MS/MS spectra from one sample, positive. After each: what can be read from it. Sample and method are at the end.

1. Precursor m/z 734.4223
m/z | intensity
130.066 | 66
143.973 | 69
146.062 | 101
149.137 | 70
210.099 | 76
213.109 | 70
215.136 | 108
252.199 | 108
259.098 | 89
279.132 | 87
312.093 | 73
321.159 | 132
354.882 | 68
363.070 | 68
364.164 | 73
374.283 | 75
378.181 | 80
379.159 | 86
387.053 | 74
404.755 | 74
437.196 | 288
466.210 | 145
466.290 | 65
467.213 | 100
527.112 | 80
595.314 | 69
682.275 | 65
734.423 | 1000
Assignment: By mass alone: 130.066 C9H8N+. Eluted at 7.5 min.

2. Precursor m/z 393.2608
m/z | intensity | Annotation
107.087 | 292 | C8H11+
119.086 | 255 | C9H11+
121.100 | 195 | 
145.101 | 480 | C11H13+
147.116 | 583 | 
149.131 | 287 | 
159.118 | 352 | C12H15+
161.131 | 329 | 
171.116 | 213 | 
173.131 | 190 | 
193.122 | 213 | 
199.147 | 341 | 
201.164 | 336 | C15H21+ (loss of C6H17NaO5)
213.165 | 395 | C16H21+ (loss of C5H17NaO5)
215.179 | 524 | 
216.182 | 193 | 
241.194 | 198 | 
243.176 | 193 | 
309.258 | 637 | 
310.262 | 216 | 
327.266 | 661 | 
328.272 | 295 | 
337.253 | 374 | 
338.255 | 272 | 
355.263 | 802 | 
356.273 | 316 | 
373.272 | 203 | 
393.260 | 1000 | precursor
Assignment: Best ion formula, uncertain: C21H38NaO5+. Confidence 0.50. Eluted at 7.5 min.

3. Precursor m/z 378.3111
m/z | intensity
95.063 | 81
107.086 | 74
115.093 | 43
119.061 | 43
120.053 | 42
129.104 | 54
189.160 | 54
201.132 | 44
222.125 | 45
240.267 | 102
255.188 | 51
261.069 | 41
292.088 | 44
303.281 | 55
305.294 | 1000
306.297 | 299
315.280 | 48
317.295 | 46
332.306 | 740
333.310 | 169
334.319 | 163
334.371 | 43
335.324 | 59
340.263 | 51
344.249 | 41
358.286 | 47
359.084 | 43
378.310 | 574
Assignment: Precursor loses CH2O2 to 332.306. Candidate ion formulas, none certain: C22H40N3O2+ (score 0.52, explains 51%). The first would be C22H39N3O2 as [M+H]+. If C22H40N3O2+: peaks explained: 332.306 C21H38N3+, 317.295 C21H37N2+, 315.280 C21H35N2+, 305.294 C20H37N2+, 303.281 C20H35N2+, 222.125 C11H16N3O2+, 189.160 C9H21N2O2+, 119.061 C7H7N2+, 107.086 C8H11+. Eluted at 7.5 min.

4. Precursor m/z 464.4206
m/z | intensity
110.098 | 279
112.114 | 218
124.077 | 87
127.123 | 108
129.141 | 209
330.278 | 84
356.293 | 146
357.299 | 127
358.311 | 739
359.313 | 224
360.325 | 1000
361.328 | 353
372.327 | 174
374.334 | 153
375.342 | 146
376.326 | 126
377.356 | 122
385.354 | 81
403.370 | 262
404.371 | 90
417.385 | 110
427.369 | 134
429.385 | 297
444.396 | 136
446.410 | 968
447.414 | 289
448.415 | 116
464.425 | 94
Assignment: Precursor loses H2O to 446.410, H2O + NH3 to 429.385. By mass alone: 127.123 C7H15N2+, 124.077 C7H10NO+, 110.098 C7H12N+. Eluted at 7.6 min.

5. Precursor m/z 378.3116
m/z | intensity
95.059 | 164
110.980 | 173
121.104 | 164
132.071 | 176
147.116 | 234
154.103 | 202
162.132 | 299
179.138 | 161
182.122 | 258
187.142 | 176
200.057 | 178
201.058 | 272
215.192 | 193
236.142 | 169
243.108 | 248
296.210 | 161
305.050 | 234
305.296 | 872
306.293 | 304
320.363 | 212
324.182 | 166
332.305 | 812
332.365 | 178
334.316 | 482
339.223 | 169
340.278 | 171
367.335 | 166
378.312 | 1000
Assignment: The ion is C22H40N3O2+. A better scan would help confirm this. Eluted at 7.6 min.

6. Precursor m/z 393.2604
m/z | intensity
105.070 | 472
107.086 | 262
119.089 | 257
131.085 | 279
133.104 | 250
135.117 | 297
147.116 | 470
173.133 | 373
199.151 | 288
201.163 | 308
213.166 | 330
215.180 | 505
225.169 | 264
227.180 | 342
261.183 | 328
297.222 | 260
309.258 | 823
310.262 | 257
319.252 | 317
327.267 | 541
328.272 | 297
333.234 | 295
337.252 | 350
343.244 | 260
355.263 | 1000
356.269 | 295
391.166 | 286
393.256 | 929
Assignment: By mass alone: 173.133 C13H17+, 135.117 C10H15+, 107.086 C8H11+, 105.070 C8H9+. Eluted at 7.7 min.

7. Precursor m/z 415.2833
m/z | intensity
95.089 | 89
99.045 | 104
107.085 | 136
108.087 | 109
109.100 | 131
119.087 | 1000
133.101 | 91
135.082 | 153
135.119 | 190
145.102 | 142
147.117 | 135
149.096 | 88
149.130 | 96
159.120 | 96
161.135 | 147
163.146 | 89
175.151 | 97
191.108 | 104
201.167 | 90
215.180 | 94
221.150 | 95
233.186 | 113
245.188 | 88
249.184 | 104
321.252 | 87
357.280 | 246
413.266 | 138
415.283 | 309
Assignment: The ion is C24H40NaO4+. Eluted at 7.8 min.

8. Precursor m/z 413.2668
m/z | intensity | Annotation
95.087 | 12 | 
98.985 | 31 | 
103.055 | 13 | C8H7+
103.918 | 11 | 
107.087 | 52 | C8H11+
117.070 | 13 | C9H9+
118.065 | 11 | 
119.087 | 107 | C9H11+
126.051 | 11 | 
135.083 | 36 | 
136.129 | 12 | 
147.116 | 15 | 
149.132 | 19 | 
155.011 | 53 | 
159.119 | 24 | 
161.128 | 14 | 
164.113 | 11 | 
175.146 | 15 | 
187.151 | 25 | 
200.096 | 12 | 
201.161 | 14 | 
201.183 | 11 | 
212.013 | 11 | 
214.108 | 16 | 
337.252 | 16 | 
357.279 | 22 | 
393.253 | 19 | 
413.267 | 1000 | precursor
Assignment: Best ion formula, uncertain: C24H38NaO4+. Class: Steroids and steroid derivatives. Confidence 0.86. Eluted at 7.9 min.
Structure candidates for C24H38O4 [M+Na]+, most likely first: 33% Apocholic acid, CC(CCC(=O)O)C1CCC2=C3CCC4CC(O)CCC4(C)C3CC(O)C21C | 10% 3alpha,12beta-Dihydroxy-5beta-chol-9(11)-en-24-oic Acid, CC(CCC(=O)O)C1CCC2C3CCC4CC(O)CCC4(C)C3=CC(O)C12C | 57% none of these

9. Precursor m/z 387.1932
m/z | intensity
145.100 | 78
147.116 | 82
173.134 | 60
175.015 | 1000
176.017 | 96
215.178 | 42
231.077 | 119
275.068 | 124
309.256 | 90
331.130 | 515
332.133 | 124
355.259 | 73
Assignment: Precursor loses C4H8 to 331.130. By mass alone: 173.134 C13H17+. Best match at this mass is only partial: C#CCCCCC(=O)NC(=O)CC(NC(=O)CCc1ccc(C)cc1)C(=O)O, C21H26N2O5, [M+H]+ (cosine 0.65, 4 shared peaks). Eluted at 7.9 min.

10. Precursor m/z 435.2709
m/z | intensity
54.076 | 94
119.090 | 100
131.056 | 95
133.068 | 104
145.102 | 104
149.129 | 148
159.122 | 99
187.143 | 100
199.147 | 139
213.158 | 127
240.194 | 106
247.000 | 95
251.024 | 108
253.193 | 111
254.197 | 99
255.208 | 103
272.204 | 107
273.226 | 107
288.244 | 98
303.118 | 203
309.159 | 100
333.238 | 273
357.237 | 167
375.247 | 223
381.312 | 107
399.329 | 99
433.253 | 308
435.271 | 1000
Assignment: Best ion formula, uncertain: C23H40NaO6+. This spectrum alone may not be enough to confirm it. Eluted at 7.9 min.

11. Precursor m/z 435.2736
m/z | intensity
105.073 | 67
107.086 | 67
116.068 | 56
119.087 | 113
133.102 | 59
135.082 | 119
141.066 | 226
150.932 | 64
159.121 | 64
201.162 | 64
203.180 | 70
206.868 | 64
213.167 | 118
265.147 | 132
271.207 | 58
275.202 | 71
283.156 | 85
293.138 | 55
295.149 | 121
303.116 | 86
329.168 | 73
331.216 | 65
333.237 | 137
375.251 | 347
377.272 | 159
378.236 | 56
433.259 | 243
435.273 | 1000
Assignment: Best ion formula, uncertain: C23H40NaO6+. A better scan would help confirm this. Eluted at 8.3 min.

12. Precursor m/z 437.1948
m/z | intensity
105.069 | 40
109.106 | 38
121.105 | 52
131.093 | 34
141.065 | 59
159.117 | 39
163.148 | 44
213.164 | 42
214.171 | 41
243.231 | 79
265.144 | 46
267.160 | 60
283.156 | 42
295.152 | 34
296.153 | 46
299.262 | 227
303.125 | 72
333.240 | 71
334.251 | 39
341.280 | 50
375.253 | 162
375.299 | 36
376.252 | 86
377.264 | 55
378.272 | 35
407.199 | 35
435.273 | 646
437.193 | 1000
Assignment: Best ion formula, uncertain: C24H30NaO6+. Another ion of the same compound would help confirm this. Eluted at 8.3 min.

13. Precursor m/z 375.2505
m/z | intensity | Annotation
105.071 | 156 | C8H9+
107.087 | 264 | C8H11+
109.102 | 175 | C8H13+
119.087 | 209 | C9H11+
121.103 | 370 | C9H13+
133.102 | 337 | C10H13+
135.117 | 582 | C10H15+
145.101 | 207 | C11H13+
147.117 | 377 | C11H15+
149.132 | 370 | C11H17+
161.134 | 524 | C12H17+
163.149 | 237 | C12H19+
175.149 | 253 | C13H19+
187.150 | 203 | C14H19+ (loss of C9H16O4)
189.165 | 182 | C14H21+ (loss of C9H14O4)
195.138 | 336 | C12H19O2+ (loss of C11H16O2)
201.164 | 216 | C15H21+ (loss of C8H14O4)
215.179 | 389 | C16H23+ (loss of C7H12O4)
221.153 | 151 | 
229.194 | 162 | 
243.210 | 205 | 
247.169 | 246 | C16H23O2+ (loss of C7H12O2)
261.186 | 171 | C17H25O2+ (loss of C6H10O2)
275.201 | 225 | C18H27O2+ (loss of C5H8O2)
321.257 | 180 | 
339.268 | 224 | 
357.280 | 1000 | 
358.284 | 285 | 
Assignment: Best ion formula, uncertain: C23H35O4+. Confidence 0.78. Eluted at 8.4 min.

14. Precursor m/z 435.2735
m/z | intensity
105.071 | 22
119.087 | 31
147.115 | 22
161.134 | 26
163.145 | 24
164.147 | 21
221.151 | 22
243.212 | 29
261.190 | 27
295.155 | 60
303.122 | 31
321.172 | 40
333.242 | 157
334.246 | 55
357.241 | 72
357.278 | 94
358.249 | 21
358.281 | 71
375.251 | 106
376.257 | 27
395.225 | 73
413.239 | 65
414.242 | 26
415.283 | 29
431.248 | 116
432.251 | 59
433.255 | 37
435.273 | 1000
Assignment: Best ion formula, uncertain: C23H40NaO6+. A better scan would help confirm this. Eluted at 8.4 min.

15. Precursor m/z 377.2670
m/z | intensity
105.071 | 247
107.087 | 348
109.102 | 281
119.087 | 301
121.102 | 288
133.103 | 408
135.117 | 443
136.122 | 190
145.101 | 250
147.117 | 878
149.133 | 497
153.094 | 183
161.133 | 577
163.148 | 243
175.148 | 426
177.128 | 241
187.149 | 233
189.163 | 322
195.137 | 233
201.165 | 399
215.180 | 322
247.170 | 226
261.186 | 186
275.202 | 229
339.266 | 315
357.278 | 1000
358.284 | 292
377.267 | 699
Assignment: By mass alone: 163.148 C12H19+, 161.133 C12H17+, 149.133 C11H17+, 147.117 C11H15+, 135.117 C10H15+, 121.102 C9H13+, 119.087 C9H11+, 109.102 C8H13+, 107.087 C8H11+, 105.071 C8H9+. Eluted at 8.4 min.

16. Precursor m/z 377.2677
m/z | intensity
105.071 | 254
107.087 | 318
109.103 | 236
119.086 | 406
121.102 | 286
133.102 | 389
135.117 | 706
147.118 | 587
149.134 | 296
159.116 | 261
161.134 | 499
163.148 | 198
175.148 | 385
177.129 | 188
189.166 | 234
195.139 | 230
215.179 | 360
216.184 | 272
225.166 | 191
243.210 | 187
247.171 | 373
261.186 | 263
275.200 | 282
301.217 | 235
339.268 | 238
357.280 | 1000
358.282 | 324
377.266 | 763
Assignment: By mass alone: 161.134 C12H17+, 147.118 C11H15+, 135.117 C10H15+, 133.102 C10H13+, 121.102 C9H13+, 119.086 C9H11+, 107.087 C8H11+, 105.071 C8H9+. Eluted at 8.5 min.

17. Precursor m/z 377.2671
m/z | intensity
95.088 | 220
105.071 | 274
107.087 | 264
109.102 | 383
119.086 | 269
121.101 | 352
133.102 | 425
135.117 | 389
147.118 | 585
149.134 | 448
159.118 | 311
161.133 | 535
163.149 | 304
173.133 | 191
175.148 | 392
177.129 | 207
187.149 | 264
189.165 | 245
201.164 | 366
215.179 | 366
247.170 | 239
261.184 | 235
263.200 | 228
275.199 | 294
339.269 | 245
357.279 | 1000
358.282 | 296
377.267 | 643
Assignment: By mass alone: 173.133 C13H17+, 163.149 C12H19+, 161.133 C12H17+, 159.118 C12H15+, 149.134 C11H17+, 147.118 C11H15+, 135.117 C10H15+, 133.102 C10H13+, 121.101 C9H13+, 119.086 C9H11+, 109.102 C8H13+, 107.087 C8H11+, 105.071 C8H9+. Eluted at 8.5 min.

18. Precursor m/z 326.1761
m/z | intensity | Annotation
98.061 | 252 | C5H8NO+
99.067 | 60 | 
103.056 | 233 | 
124.078 | 126 | 
131.051 | 1000 | C9H7O+ (loss of C11H17NO2)
132.053 | 112 | 
135.045 | 52 | C8H7O2+ (loss of C12H17NO)
135.119 | 55 | 
136.078 | 69 | 
137.061 | 151 | C8H9O2+ (loss of C12H15NO)
147.120 | 58 | 
150.093 | 390 | C9H12NO+ (loss of C11H12O2)
151.097 | 43 | 
152.108 | 43 | C9H14NO+ (loss of C11H10O2)
161.060 | 255 | C10H9O2+ (loss of C10H15NO)
162.096 | 40 | 
164.105 | 57 | 
165.116 | 531 | C10H15NO+•
166.118 | 63 | 
185.054 | 40 | 
227.110 | 64 | 
249.193 | 48 | 
326.174 | 143 | precursor
Assignment: [M+H]+ of C20H23NO3; best candidate, uncertain: O=C(C=CC=CCCC=Cc1ccc2c(c1)OCO2)N1CCCC1. Class: Benzodioxoles. Confidence 0.61. Eluted at 8.6 min.
Structure candidates for C20H23NO3 [M+H]+, most likely first: 61% O=C(C=CC=CCCC=Cc1ccc2c(c1)OCO2)N1CCCC1 | 39% none of these

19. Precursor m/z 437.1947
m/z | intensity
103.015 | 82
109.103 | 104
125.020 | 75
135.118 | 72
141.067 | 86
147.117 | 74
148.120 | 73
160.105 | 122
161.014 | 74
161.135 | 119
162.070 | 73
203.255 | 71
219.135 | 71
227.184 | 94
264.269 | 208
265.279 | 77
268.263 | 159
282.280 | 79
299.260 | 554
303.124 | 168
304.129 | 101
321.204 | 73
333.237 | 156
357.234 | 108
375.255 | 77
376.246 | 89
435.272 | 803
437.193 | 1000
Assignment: Best ion formula, uncertain: C24H30NaO6+. Some main peaks are unassigned, so the spectrum may be mixed. Eluted at 8.8 min.

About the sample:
Sample origin: Homo sapiens
Mass spectrometer: maXis
Study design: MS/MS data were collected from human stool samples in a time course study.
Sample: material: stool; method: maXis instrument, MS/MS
Study: Human Stool Study from Human Stool
Keywords: Human, Time Course, Stool
